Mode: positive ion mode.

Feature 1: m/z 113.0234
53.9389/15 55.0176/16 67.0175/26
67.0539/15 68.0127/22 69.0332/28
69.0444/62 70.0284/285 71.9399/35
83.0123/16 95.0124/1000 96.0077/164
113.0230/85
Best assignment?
Tentatively 2-Furoic acid, O=C(O)c1ccco1 or a related isomer (C5H4O3, [M+H]+). Likely class: Furans. It comes off at 60 s.
Fragment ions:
  95.0124 C5H3O2+ (loss of H2O)
  113.0230 precursor
Ranked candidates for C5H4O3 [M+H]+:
  0.40 2-Furoic acid, O=C(O)c1ccco1
  0.03 3-Furoic acid, O=C(O)c1ccoc1
  0.57 something else

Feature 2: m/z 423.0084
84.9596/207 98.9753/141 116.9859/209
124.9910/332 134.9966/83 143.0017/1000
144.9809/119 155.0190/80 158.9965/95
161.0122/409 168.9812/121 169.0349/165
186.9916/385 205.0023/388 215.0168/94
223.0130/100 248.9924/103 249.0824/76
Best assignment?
Reads as calcium adduct ion (CaC13H14NO11Na+). It comes off at 61 s.

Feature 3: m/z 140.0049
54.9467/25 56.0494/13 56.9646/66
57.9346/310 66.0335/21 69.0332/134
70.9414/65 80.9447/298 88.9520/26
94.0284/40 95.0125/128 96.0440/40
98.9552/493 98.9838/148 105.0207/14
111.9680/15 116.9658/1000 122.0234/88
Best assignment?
Likely inorganic or metal-containing ion. It comes off at 58 s.

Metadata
Source: Piper nigrum
Sample metadata: method: Orbitrap ID-X, LC-MS/MS
Data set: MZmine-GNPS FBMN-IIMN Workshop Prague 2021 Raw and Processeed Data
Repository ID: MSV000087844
